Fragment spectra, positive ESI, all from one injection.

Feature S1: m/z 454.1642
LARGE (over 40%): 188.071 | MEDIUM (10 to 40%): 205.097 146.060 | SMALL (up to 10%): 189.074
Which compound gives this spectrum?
Tentative composition C19H25N4O9+. The selected precursor is its M+1 isotope peak. (p = 0.70). RT 1.0 min.

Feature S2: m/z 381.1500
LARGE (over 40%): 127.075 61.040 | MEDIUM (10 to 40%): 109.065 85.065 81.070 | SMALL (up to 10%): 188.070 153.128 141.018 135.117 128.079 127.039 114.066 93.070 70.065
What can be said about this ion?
Formula candidates: C14H25N2O10+ (score 0.79, explains 90%). If right, neutral C14H24N2O10, [M+H]+. If C14H25N2O10+: fragments: 188.070 C11H10NO2+, 153.128 C10H17O+, 141.018 C6H5O4+, 135.117 C10H15+, 127.075 C7H11O2+, 127.039 C6H7O3+, 109.065 C7H9O+, 85.065 C5H9O+, 81.070 C6H9+, 70.065 C4H8N+. RT 1.0 min.

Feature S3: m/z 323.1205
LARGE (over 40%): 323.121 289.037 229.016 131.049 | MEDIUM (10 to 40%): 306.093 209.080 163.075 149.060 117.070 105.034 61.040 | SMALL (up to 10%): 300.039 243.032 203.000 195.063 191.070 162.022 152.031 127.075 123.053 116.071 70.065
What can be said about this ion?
C13H20N2NaO6+; most likely C13H20N2O6 as [M+Na]+. No structure assigned. This scan alone may not settle the call. (p = 0.82). RT 1.0 min.
Peak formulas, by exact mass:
  323.121: C13H20N2NaO6+ precursor
  209.080: C11H13O4+ (C2H7N2NaO2 lost)
  195.063: C8H12NaO4+ (C5H8N2O2 lost)
  191.070: C11H11O3+ (C2H9N2NaO3 lost)
  163.075: C10H11O2+ (C3H9N2NaO4 lost)
  152.031: C5H7NNaO3+ (C8H13NO3 lost)
  149.060: C9H9O2+ (C4H11N2NaO4 lost)
  131.049: C9H7O+ (C4H13N2NaO5 lost)
  127.075: C7H11O2+ (C6H9N2NaO4 lost)
  123.053: C4H8N2NaO+
  117.070: C9H9+
  116.071: C5H10NO2+
  105.034: C7H5O+
  70.065: C4H8N+

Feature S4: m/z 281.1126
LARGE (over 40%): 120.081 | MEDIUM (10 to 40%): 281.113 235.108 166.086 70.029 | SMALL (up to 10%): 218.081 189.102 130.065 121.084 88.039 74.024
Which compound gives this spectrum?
Tentatively beta-aspartyl-phenylalanine, NC(CC(=O)NC(Cc1ccccc1)C(=O)O)C(=O)O (C13H16N2O5, [M+H]+). (p = 0.62). RT 1.0 min.
Candidates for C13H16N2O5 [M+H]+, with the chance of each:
  beta-aspartyl-phenylalanine, NC(CC(=O)NC(Cc1ccccc1)C(=O)O)C(=O)O: 0.62
  Asp-Phe, NC(CC(=O)O)C(=O)NC(Cc1ccccc1)C(=O)O: 0.05
  other: 0.33
Peak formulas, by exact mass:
  281.113: C13H17N2O5+ precursor
  235.108: C12H15N2O3+ (CH2O2 lost)
  189.102: C11H13N2O+ (C2H4O4 lost)
  166.086: C9H12NO2+ (C4H5NO3 lost)
  120.081: C8H10N+ (C5H7NO5 lost)
  74.024: C2H4NO2+
  70.029: C3H4NO+

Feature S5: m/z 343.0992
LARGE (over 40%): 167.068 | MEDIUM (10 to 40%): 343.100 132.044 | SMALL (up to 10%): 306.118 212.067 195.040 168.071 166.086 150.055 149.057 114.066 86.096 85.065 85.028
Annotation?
C13H20NaO9+; most likely C13H20O9 as [M+Na]+. No structure assigned. (p = 0.78). RT 1.0 min.
Peak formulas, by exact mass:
  343.100: C13H20NaO9+ precursor
  167.068: C7H12NaO3+ (C6H8O6 lost)
  149.057: C7H10NaO2+ (C6H10O7 lost)
  85.028: C4H5O2+

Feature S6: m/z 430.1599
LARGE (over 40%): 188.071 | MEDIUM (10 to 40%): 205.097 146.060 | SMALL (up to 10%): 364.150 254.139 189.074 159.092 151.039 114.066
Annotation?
Formula candidates: C21H24N3O7+ (score 0.70, explains 100%). If right, neutral C21H23N3O7, [M+H]+. If C21H24N3O7+: main product ions: 364.150 C17H22N3O6+, 254.139 C13H20NO4+, 205.097 C11H13N2O2+, 188.071 C11H10NO2+, 159.092 C10H11N2+, 151.039 C8H7O3+, 146.060 C9H8NO+, 114.066 C4H8N3O+. RT 1.0 min.

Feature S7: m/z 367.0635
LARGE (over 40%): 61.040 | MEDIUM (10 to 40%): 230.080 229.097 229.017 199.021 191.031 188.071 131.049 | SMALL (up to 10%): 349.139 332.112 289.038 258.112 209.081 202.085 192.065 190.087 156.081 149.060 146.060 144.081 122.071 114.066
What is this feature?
Tentative composition C14H16NaO10+. Another ion of the same compound would help confirm this. Much of the strong signal is not assigned to this ion. RT 1.0 min.

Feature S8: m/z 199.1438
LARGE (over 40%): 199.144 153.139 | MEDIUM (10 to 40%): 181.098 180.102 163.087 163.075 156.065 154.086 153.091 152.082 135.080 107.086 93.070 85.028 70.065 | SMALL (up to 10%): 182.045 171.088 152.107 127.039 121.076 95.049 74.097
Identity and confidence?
Precursor loses C2H7N to 154.086, CH2O2 to 153.139. Fragments with one fitting formula: 153.139 C9H17N2+, 152.107 C9H14NO+, 107.086 C8H11+, 95.049 C6H7O+, 93.070 C7H9+, 85.028 C4H5O2+, 74.097 C4H12N+, 70.065 C4H8N+. Formula candidates: C10H19N2O2+ (score 0.36, explains 59%). RT 1.0 min.

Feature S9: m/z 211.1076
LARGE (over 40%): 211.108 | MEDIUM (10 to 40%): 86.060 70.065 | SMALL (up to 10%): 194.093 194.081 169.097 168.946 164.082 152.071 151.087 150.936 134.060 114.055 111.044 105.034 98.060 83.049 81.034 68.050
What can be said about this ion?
Tentatively Cyclic-Pro-hyp, O=C1C2CC(O)CN2C(=O)C2CCCN12 or a related isomer (C10H14N2O3, [M+H]+). Class: Carboxylic acids and derivatives. (p = 0.60). RT 1.0 min.
Candidates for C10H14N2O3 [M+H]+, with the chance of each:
  Cyclic-Pro-hyp, O=C1C2CC(O)CN2C(=O)C2CCCN12: 0.60
  other: 0.40
Peak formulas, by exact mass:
  211.108: C10H15N2O3+ precursor
  194.081: C10H12NO3+ (NH3 lost)
  169.097: C8H13N2O2+ (C2H2O lost)
  151.087: C8H11N2O+ (C2H4O2 lost)
  114.055: C5H8NO2+ (C5H7NO lost)
  111.044: C6H7O2+ (C4H8N2O lost)
  105.034: C7H5O+ (C3H10N2O2 lost)
  98.060: C5H8NO+ (C5H7NO2 lost)
  86.060: C4H8NO+ (C6H7NO2 lost)
  70.065: C4H8N+ (C6H7NO3 lost)

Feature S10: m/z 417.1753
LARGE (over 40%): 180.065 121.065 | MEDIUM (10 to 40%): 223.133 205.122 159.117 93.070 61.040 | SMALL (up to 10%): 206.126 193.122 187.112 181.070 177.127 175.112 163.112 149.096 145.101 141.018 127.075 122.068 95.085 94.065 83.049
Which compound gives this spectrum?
Tentative composition C19H29O10+. (p = 0.81). RT 1.0 min.
Peak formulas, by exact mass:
  223.133: C13H19O3+ (C6H10O7 lost)
  205.122: C13H17O2+
  193.122: C12H17O2+
  187.112: C13H15O+
  177.127: C12H17O+
  175.112: C12H15O+
  163.112: C11H15O+
  159.117: C12H15+
  149.096: C10H13O+
  145.101: C11H13+
  141.018: C6H5O4+
  127.075: C7H11O2+
  121.065: C8H9O+
  95.085: C7H11+
  93.070: C7H9+
  83.049: C5H7O+

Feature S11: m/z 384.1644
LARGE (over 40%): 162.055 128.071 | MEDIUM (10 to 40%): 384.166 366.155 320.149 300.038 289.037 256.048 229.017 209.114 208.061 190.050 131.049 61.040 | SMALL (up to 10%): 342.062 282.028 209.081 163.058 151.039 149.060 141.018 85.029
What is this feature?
Precursor loses H2O to 366.155, CH2O2 + H2O to 320.149. Fragments with one fitting formula: 128.071 C6H10NO2+, 85.029 C4H5O2+. RT 1.1 min.

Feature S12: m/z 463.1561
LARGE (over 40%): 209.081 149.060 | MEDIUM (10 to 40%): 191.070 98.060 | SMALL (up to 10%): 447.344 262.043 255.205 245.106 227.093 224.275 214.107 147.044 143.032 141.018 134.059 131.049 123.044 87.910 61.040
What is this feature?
Tentative composition C23H27O10+. (p = 0.51). RT 1.1 min.
Peak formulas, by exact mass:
  209.081: C11H13O4+
  191.070: C11H11O3+
  149.060: C9H9O2+
  147.044: C9H7O2+
  131.049: C9H7O+
  123.044: C7H7O2+

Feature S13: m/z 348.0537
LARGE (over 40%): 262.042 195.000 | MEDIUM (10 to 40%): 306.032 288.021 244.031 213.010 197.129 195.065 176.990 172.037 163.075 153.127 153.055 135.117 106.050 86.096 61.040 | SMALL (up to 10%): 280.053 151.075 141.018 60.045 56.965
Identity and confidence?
Fragments with one fitting formula: 153.055 C8H9O3+, 141.018 C6H5O4+, 135.117 C10H15+, 106.050 C3H8NO3+, 86.096 C5H12N+, 60.045 C2H6NO+. RT 1.1 min.

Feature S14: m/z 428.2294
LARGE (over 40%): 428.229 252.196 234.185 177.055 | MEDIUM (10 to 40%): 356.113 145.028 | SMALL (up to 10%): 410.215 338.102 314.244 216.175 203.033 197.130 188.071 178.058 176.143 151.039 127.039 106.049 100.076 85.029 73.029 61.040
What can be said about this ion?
Fragments with one fitting formula: 127.039 C6H7O3+, 85.029 C4H5O2+. Formula candidates: C21H34NO8+ (score 0.44, explains 82%). RT 1.1 min.

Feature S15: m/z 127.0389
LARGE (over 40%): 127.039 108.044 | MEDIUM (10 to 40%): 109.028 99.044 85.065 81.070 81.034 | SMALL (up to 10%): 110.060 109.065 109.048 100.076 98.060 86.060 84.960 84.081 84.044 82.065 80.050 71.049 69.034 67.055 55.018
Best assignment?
Precursor loses H2O to 109.028, CO to 99.044, CH2O2 to 81.034. Fragments with one fitting formula: 109.028 C6H5O2+, 99.044 C5H7O2+, 81.034 C5H5O+, 71.049 C4H7O+, 69.034 C4H5O+, 67.055 C5H7+, 55.018 C3H3O+. RT 1.1 min.

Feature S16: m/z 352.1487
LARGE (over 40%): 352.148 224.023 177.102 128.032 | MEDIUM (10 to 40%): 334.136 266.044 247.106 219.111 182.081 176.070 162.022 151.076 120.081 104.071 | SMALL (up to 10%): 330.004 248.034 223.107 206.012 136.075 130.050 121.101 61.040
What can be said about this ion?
C14H23N3NaO6+; most likely C14H23N3O6 as [M+Na]+. No structure assigned. (p = 0.89). RT 1.1 min.
Peak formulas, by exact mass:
  352.148: C14H23N3NaO6+ precursor
  334.136: C14H21N3NaO5+ (H2O lost)
  247.106: C11H16N2NaO3+ (C3H7NO3 lost)
  223.107: C11H15N2O3+ (C3H8NNaO3 lost)
  219.111: C10H16N2NaO2+ (C4H7NO4 lost)
  182.081: C9H12NO3+ (C5H11N2NaO3 lost)
  177.102: C10H13N2O+ (C4H10NNaO5 lost)
  176.070: C10H10NO2+ (C4H13N2NaO4 lost)
  151.076: C9H11O2+
  136.075: C8H10NO+
  130.050: C5H8NO3+
  128.032: C3H7NNaO3+
  121.101: C9H13+
  120.081: C8H10N+
  104.071: C4H10NO2+

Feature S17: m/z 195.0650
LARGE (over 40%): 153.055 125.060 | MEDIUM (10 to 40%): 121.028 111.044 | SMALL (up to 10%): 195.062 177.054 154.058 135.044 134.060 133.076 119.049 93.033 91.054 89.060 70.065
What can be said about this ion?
The ion is C10H11O4+. This scan alone may not settle the call. (p = 0.98). RT 1.1 min.
Peak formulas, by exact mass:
  177.054: C10H9O3+ (H2O lost)
  153.055: C8H9O3+ (C2H2O lost)
  135.044: C8H7O2+ (C2H4O2 lost)
  125.060: C7H9O2+ (C3H2O2 lost)
  121.028: C7H5O2+ (C3H6O2 lost)
  119.049: C8H7O+ (C2H4O3 lost)
  111.044: C6H7O2+ (C4H4O2 lost)
  93.033: C6H5O+ (C4H6O3 lost)
  91.054: C7H7+ (C3H4O4 lost)

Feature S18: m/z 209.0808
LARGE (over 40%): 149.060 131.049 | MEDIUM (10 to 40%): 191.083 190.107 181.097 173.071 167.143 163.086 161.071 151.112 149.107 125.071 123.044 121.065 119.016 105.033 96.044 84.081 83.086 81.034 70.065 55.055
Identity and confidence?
Precursor loses C2H4O2 to 149.060. Fragments with one fitting formula: 123.044 C7H7O2+, 121.065 C8H9O+, 83.086 C6H11+, 81.034 C5H5O+, 70.065 C4H8N+, 55.055 C4H7+. RT 1.1 min.

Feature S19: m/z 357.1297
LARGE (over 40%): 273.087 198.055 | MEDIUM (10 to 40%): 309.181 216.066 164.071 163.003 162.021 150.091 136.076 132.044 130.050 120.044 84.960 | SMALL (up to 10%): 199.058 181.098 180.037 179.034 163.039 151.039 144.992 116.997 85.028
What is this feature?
Reads as calcium adduct ion (CaC11H27NO9+). (p = 0.52). RT 1.1 min.

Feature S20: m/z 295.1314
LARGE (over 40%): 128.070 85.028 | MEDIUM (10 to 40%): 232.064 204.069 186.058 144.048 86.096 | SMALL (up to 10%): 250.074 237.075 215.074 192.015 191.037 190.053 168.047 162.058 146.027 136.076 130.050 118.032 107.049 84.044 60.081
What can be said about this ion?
Precursor loses C3H9NO2 to 204.069. Fragments with one fitting formula: 136.076 C8H10NO+, 130.050 C5H8NO3+, 86.096 C5H12N+, 85.028 C4H5O2+, 84.044 C4H6NO+, 60.081 C3H10N+. Formula candidates: C11H23N2O5S+ (score 0.36, explains 93%). RT 1.1 min.

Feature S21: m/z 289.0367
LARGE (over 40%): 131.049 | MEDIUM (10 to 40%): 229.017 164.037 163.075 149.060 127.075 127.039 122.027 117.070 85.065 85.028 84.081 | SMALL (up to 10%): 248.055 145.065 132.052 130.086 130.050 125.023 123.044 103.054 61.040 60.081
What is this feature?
Precursor loses C2H4O2 to 229.017. Fragments with one fitting formula: 127.039 C6H7O3+, 125.023 C6H5O3+, 123.044 C7H7O2+, 117.070 C9H9+, 103.054 C8H7+, 85.065 C5H9O+, 85.028 C4H5O2+, 84.081 C5H10N+. RT 1.1 min.

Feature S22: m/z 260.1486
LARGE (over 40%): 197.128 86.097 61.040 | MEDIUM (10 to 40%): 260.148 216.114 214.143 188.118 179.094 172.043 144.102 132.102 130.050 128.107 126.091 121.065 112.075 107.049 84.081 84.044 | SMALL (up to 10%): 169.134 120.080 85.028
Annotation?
C12H22NO5+; most likely C12H21NO5 as [M+H]+. No structure assigned. This scan alone may not settle the call. (p = 0.75). RT 1.1 min.
Peak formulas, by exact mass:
  260.148: C12H22NO5+ precursor
  214.143: C11H20NO3+ (CH2O2 lost)
  179.094: C10H13NO2+•
  144.102: C7H14NO2+ (C5H8O3 lost)
  132.102: C6H14NO2+ (C6H8O3 lost)
  130.050: C5H8NO3+ (C7H14O2 lost)
  128.107: C7H14NO+ (C5H8O4 lost)
  126.091: C7H12NO+ (C5H10O4 lost)
  121.065: C8H9O+ (C4H13NO4 lost)
  120.080: C8H10N+ (C4H12O5 lost)
  112.075: C6H10NO+ (C6H12O4 lost)
  107.049: C7H7O+ (C5H15NO4 lost)
  86.097: C5H12N+ (C7H10O5 lost)
  85.028: C4H5O2+ (C8H17NO3 lost)
  84.081: C5H10N+ (C7H12O5 lost)
  84.044: C4H6NO+ (C8H16O4 lost)

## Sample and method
Organism or sample type: Homo sapiens
Mass spectrometer: Q Exactive
Study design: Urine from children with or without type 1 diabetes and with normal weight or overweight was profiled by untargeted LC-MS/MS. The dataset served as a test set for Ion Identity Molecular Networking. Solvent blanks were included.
Method: C18 RP-UHPLC, positive mode, Q Exactive
Material: urine
Clinical group: type 1 diabetes, overweight
Project: IIN - Seed Urine Data
MassIVE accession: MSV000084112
